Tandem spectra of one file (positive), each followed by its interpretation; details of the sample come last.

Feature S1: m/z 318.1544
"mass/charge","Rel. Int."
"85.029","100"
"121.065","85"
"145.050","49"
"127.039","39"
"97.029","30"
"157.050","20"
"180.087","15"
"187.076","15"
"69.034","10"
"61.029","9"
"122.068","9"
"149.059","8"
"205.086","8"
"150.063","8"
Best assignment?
Tentatively Salidroside, OCC1OC(OCCc2ccc(O)cc2)C(O)C(O)C1O or a related isomer (C14H20O7, [M+NH4]+). Class: Organooxygen compounds. (p = 0.67). Eluted at 0.6 min.
Peak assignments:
  61.029: C2H5O2+
  69.034: C4H5O+
  85.029: C4H5O2+
  97.029: C5H5O2+
  121.065: C8H9O+
  127.039: C6H7O3+
  145.050: C6H9O4+
  149.059: C9H9O2+
  157.050: C7H9O4+
  180.087: C6H14NO5+
  187.076: C12H11O2+
  205.086: C12H13O3+
Ranked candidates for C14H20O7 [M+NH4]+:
  67% Salidroside, OCC1OC(OCCc2ccc(O)cc2)C(O)C(O)C1O
  9% OCCc1ccc(OC2OC(CO)C(O)C(O)C2O)cc1
  24% something else

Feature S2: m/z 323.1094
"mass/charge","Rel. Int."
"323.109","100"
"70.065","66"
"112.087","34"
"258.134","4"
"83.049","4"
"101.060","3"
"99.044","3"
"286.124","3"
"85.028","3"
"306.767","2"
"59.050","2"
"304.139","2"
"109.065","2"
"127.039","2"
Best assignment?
Fragments with one fitting formula: 70.065 C4H8N+. Often a marker: 70.065 (proline immonium); isomers are possible. Eluted at 0.6 min.

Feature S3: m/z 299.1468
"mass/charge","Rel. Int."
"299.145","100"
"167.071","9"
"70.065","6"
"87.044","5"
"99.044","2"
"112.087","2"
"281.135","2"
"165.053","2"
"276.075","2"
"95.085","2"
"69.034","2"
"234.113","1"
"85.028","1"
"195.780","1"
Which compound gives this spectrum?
Precursor loses H2O to 281.135. Fragments with one fitting formula: 112.087 C5H10N3+, 95.085 C7H11+, 87.044 C4H7O2+, 85.028 C4H5O2+, 70.065 C4H8N+. Often a marker: 70.065 (proline immonium); isomers are possible. Candidate ion formulas, none certain: C11H19N6O4+, score 0.49. Eluted at 0.6 min.

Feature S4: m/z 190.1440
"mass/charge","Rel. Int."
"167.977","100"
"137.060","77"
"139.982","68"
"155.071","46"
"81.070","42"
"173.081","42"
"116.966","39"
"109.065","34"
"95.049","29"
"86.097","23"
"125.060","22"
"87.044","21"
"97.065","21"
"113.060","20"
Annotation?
Tentative composition C9H20NO3+. Some main peaks are unassigned, so the spectrum may be mixed. Eluted at 0.6 min.

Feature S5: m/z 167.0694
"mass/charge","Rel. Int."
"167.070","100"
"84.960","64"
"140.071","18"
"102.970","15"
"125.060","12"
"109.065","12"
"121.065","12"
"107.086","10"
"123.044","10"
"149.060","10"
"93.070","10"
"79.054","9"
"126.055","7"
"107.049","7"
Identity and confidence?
Tentative composition C9H11O3+. This scan alone may not settle the call. Eluted at 0.6 min.

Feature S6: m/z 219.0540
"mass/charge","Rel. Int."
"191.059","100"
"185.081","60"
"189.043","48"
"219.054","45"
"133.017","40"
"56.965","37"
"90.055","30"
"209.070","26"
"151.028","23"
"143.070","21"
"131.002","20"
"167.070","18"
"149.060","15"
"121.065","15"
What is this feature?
Probably not a sample metabolite as such: calcium adduct ion, CaC7H15O5+. This scan alone may not settle the call. (p = 0.95). Eluted at 0.6 min.

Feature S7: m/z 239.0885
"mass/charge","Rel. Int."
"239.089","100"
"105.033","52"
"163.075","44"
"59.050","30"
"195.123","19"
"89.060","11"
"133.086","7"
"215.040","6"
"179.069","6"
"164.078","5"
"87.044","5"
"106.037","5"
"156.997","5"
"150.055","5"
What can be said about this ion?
Tentative composition C10H16NaO5+. This scan alone may not settle the call. (p = 0.76). Eluted at 0.6 min.
Peak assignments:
  59.050: C3H7O+
  87.044: C4H7O2+
  89.060: C4H9O2+
  105.033: C7H5O+
  133.086: C6H13O3+
  163.075: C10H11O2+ loss of H5NaO3
  179.069: C8H12NaO3+ loss of C2H4O2
  239.089: C10H16NaO5+ (precursor)

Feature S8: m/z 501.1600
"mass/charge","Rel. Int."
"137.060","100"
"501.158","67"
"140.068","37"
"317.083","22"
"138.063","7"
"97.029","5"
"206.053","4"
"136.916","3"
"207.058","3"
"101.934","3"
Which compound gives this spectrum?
Tentatively Kelampayoside A, COc1cc(OC2OC(COC3OCC(O)(CO)C3O)C(O)C(O)C2O)cc(OC)c1OC or a related isomer (C20H30O13, [M+Na]+). (p = 0.66). Eluted at 0.6 min.
Peak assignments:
  97.029: C5H5O2+
  137.060: C8H9O2+
  317.083: C11H18NaO9+
  501.158: C20H30NaO13+ (precursor)
Ranked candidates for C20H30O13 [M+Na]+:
  10% Kelampayoside A, COc1cc(OC2OC(COC3OCC(O)(CO)C3O)C(O)C(O)C2O)cc(OC)c1OC
  4% COc1cc(OC2OC(COC3OCC(O)C(O)C3O)C(O)C(O)C2O)cc(OC)c1OC
  86% something else

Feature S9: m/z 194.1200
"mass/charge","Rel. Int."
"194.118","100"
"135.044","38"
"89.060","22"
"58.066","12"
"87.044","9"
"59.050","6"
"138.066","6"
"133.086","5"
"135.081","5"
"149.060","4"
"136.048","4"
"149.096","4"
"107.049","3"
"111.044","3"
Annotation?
C11H16NO2+; most likely C11H15NO2 as [M+H]+. No structure assigned. (p = 0.86). Eluted at 0.6 min.
Peak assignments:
  58.066: C3H8N+
  59.050: C3H7O+
  87.044: C4H7O2+
  107.049: C7H7O+ loss of C4H9NO
  111.044: C6H7O2+ loss of C5H9N
  135.044: C8H7O2+ loss of C3H9N
  135.081: C9H11O+ loss of C2H5NO
  149.060: C9H9O2+ loss of C2H7N
  149.096: C10H13O+ loss of CH3NO
  194.118: C11H16NO2+ (precursor)

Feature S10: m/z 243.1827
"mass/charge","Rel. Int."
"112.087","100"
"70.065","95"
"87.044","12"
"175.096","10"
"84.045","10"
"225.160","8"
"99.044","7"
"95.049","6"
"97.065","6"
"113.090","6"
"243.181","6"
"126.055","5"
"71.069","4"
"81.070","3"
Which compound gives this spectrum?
Fragments with one fitting formula: 84.045 C4H6NO+, 70.065 C4H8N+. Often a marker: 70.065 (proline immonium); isomers are possible. Eluted at 0.6 min.

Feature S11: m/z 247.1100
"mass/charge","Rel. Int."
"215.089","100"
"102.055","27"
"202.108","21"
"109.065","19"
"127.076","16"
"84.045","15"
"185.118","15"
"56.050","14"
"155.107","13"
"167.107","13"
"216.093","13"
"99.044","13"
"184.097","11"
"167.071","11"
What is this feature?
Fragments with one fitting formula: 102.055 C4H8NO2+, 84.045 C4H6NO+, 56.050 C3H6N+. Often a marker: 84.045 (glutamate or glutamine fragment); isomers are possible. Eluted at 0.6 min.

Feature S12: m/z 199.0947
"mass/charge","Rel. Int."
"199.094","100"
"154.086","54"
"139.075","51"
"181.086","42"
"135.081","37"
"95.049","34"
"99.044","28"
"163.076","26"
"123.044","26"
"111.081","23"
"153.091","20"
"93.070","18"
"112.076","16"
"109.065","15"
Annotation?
Fragments with one fitting formula: 93.070 C7H9+. Eluted at 0.7 min.

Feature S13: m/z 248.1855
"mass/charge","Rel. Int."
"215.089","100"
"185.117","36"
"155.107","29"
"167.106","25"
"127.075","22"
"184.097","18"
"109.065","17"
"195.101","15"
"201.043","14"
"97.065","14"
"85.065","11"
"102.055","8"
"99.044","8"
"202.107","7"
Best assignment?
Tentative composition C12H26NO4+. (p = 0.62). Eluted at 0.7 min.
Peak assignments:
  85.065: C5H9O+
  97.065: C6H9O+
  99.044: C5H7O2+
  109.065: C7H9O+
  127.075: C7H11O2+
  155.107: C9H15O2+ loss of C3H11NO2
  167.106: C10H15O2+ loss of C2H11NO2
  185.117: C10H17O3+ loss of C2H9NO

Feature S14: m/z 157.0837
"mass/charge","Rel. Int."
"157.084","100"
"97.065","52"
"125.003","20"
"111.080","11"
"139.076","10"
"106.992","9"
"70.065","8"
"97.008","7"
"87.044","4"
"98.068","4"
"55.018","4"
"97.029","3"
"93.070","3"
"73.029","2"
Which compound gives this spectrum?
Fragments with one fitting formula: 87.044 C4H7O2+. Eluted at 0.7 min.

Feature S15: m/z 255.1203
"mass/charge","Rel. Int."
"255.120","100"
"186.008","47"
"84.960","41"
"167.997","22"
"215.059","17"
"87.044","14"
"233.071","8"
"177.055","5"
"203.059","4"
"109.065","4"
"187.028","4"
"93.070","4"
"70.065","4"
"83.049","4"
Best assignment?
Tentative composition C11H20NaO5+. This scan alone may not settle the call. Eluted at 0.7 min.

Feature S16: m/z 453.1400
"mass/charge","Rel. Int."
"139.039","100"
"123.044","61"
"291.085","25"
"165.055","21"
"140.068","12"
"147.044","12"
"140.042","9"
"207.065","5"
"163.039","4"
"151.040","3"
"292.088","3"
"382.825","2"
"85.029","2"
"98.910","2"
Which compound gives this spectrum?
Tentatively Catechin 7-O-glucopyranoside, OCC1OC(Oc2cc(O)c3c(c2)OC(c2ccc(O)c(O)c2)C(O)C3)C(O)C(O)C1O or a related isomer (C21H24O11, [M+H]+). (p = 0.50). Eluted at 0.7 min.
Peak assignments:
  123.044: C7H7O2+
  139.039: C7H7O3+
  147.044: C9H7O2+
  165.055: C9H9O3+
  207.065: C11H11O4+
  291.085: C15H15O6+
Ranked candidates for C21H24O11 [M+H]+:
  50% Catechin 7-O-glucopyranoside, OCC1OC(Oc2cc(O)c3c(c2)OC(c2ccc(O)c(O)c2)C(O)C3)C(O)C(O)C1O
  17% Catechin-5-O-glucoside, OCC1OC(Oc2cc(O)cc3c2CC(O)C(c2ccc(O)c(O)c2)O3)C(O)C(O)C1O
  7% Catechin 4'-O-glucopyranoside, OCC1OC(Oc2ccc(C3Oc4cc(O)cc(O)c4CC3O)cc2O)C(O)C(O)C1O
  5% Catechin 3'-glucoside, OCC1OC(Oc2cc(C3Oc4cc(O)cc(O)c4CC3O)ccc2O)C(O)C(O)C1O
  21% something else

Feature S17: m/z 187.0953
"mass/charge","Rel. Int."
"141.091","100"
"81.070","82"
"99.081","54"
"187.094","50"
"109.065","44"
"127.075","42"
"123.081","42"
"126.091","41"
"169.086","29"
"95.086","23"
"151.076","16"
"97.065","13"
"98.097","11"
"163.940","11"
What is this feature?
Precursor loses H2O to 169.086, CH2O2 to 141.091, C2H4O2 to 127.075. Fragments with one fitting formula: 95.086 C7H11+, 81.070 C6H9+. Eluted at 0.7 min.

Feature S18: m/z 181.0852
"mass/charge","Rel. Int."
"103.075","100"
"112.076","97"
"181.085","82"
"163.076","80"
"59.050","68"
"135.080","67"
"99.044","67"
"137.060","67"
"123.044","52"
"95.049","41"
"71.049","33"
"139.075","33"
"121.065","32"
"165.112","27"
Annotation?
C10H13O3+; most likely C10H12O3 as [M+H]+. No structure assigned. This scan alone may not settle the call. (p = 0.79). Eluted at 0.7 min.
Peak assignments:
  59.050: C3H7O+
  71.049: C4H7O+
  95.049: C6H7O+ loss of C4H6O2
  99.044: C5H7O2+ loss of C5H6O
  121.065: C8H9O+ loss of C2H4O2
  123.044: C7H7O2+ loss of C3H6O
  135.080: C9H11O+ loss of CH2O2
  137.060: C8H9O2+ loss of C2H4O
  139.075: C8H11O2+ loss of C2H2O
  163.076: C10H11O2+ loss of H2O
  181.085: C10H13O3+ (precursor)

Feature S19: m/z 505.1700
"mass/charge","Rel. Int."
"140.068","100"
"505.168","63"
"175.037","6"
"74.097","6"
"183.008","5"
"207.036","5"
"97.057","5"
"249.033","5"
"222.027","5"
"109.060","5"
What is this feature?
Tentative composition C23H30NaO11+. This scan alone may not settle the call. Some main peaks are unassigned, so the spectrum may be mixed. Eluted at 0.7 min.

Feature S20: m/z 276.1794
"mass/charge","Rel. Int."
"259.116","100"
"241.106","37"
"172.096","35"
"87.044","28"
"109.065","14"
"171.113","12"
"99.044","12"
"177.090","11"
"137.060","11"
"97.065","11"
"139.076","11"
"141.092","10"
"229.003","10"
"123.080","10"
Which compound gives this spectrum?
Fragments with one fitting formula: 141.092 C8H13O2+, 87.044 C4H7O2+. Eluted at 0.7 min.

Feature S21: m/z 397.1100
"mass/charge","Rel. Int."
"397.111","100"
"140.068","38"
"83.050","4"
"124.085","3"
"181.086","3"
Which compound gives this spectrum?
Tentative composition C16H22NaO10+. This scan alone may not settle the call. Eluted at 0.7 min.

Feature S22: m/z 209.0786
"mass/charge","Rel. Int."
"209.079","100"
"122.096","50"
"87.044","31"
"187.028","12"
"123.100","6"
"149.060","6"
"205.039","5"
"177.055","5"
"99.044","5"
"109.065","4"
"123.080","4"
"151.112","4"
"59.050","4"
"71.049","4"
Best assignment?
Ion formula C9H14NaO4+; adduct and structure open. This ion alone may not settle the call. Eluted at 0.7 min.

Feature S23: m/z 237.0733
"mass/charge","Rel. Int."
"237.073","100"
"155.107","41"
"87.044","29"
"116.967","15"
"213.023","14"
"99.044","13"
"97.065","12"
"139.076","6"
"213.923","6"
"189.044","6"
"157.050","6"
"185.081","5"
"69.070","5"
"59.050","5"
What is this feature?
C10H14NaO5+; most likely C10H14O5 as [M+Na]+. No structure assigned. This scan alone may not settle the call. (p = 0.73). Eluted at 0.7 min.
Peak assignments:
  59.050: C3H7O+
  69.070: C5H9+
  87.044: C4H7O2+
  97.065: C6H9O+
  99.044: C5H7O2+
  139.076: C8H11O2+ loss of C2H3NaO3
  157.050: C7H9O4+ loss of C3H5NaO
  185.081: C9H13O4+ loss of CHNaO
  237.073: C10H14NaO5+ (precursor)

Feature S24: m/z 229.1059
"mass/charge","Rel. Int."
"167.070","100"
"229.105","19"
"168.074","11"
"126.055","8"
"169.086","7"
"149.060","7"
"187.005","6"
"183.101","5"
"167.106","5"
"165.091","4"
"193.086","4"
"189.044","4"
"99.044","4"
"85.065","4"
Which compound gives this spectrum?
C11H17O5+; most likely C11H16O5 as [M+H]+. No structure assigned. This scan alone may not settle the call. (p = 0.91). Eluted at 0.7 min.
Peak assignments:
  85.065: C5H9O+
  99.044: C5H7O2+
  149.060: C9H9O2+ loss of C2H8O3
  165.091: C10H13O2+ loss of CH2O2 + H2O
  167.070: C9H11O3+ loss of C2H6O2
  167.106: C10H15O2+ loss of CH2O3
  169.086: C9H13O3+ loss of C2H4O2
  183.101: C10H15O3+ loss of CH2O2
  193.086: C11H13O3+ loss of 2 H2O
  229.105: C11H17O5+ (precursor)

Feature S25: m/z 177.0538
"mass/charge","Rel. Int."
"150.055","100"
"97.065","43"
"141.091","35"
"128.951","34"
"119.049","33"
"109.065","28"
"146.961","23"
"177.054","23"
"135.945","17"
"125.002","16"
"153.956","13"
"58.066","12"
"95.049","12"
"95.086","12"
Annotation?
Probably not a sample metabolite as such: calcium adduct ion, CaC4H13N2O3+. (p = 0.71). Eluted at 0.8 min.

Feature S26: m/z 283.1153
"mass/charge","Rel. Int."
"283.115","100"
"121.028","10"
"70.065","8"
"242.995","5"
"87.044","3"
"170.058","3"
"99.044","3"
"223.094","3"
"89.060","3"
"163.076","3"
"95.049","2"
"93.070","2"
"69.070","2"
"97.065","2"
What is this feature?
Precursor loses C2H4O2 to 223.094. Fragments with one fitting formula: 93.070 C7H9+, 89.060 C4H9O2+, 87.044 C4H7O2+, 70.065 C4H8N+, 69.070 C5H9+. Often a marker: 89.060 (polyethylene glycol unit), 70.065 (proline immonium); isomers are possible. Eluted at 0.8 min.

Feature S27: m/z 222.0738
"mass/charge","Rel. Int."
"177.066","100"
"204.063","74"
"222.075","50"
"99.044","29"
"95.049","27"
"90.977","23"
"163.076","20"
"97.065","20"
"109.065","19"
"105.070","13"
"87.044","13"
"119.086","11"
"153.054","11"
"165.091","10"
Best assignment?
C9H13NNaO4+; most likely C9H13NO4 as [M+Na]+. No structure assigned. This scan alone may not settle the call. (p = 0.73). Eluted at 0.8 min.
Peak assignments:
  87.044: C4H7O2+
  95.049: C6H7O+
  97.065: C6H9O+
  99.044: C5H7O2+
  105.070: C8H9+
  109.065: C7H9O+
  119.086: C9H11+
  153.054: C8H9O3+ loss of CH4NNaO
  204.063: C9H11NNaO3+ loss of H2O
  222.075: C9H13NNaO4+ (precursor)

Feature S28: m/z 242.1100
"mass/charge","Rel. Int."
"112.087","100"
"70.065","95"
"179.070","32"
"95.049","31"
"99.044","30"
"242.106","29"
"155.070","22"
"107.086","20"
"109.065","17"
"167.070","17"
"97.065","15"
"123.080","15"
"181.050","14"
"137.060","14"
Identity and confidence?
Fragments with one fitting formula: 70.065 C4H8N+. Often a marker: 70.065 (proline immonium); isomers are possible. Eluted at 0.8 min.

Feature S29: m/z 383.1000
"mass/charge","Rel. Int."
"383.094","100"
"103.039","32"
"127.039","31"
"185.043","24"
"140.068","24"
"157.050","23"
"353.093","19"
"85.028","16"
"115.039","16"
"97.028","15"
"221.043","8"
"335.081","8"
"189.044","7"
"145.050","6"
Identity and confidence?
Fragments with one fitting formula: 115.039 C5H7O3+, 103.039 C4H7O3+, 85.028 C4H5O2+. Eluted at 0.8 min.

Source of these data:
Organism or sample type: Homo sapiens
Mass spectrometer: Q Exactive
Study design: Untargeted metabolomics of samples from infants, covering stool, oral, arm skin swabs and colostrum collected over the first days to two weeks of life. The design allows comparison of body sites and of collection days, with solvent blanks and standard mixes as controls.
Sample: material: oral cavity swab; method: C18 reverse phase, positive ESI, Q Exactive; extract: ethanol-water (9:1); time: day 5
